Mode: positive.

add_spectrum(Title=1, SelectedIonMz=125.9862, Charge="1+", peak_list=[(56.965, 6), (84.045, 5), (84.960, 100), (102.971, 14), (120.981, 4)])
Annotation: Likely calcium adduct ion: CaC3H4NO2+. Confidence 0.65. Elutes at 3.6 min.

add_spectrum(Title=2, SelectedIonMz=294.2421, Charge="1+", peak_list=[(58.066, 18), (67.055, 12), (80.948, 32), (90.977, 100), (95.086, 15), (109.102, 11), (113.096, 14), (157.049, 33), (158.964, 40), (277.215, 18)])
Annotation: Ion formula C18H32NO2+; adduct and structure open. A better scan would help confirm this. Some main peaks are unassigned, so the spectrum may be mixed. Elutes at 3.7 min.

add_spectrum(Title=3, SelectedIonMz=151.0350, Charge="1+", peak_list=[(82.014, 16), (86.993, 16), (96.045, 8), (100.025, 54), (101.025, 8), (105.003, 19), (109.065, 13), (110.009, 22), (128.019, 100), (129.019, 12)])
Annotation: Likely magnesium adduct ion: MgC5H7N2O2+. Confidence 0.79. Elutes at 3.6 min.

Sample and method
Instrument: Q Exactive
Study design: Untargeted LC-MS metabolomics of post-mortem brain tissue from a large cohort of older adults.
Run type: standard
Material: standard mix
Dataset: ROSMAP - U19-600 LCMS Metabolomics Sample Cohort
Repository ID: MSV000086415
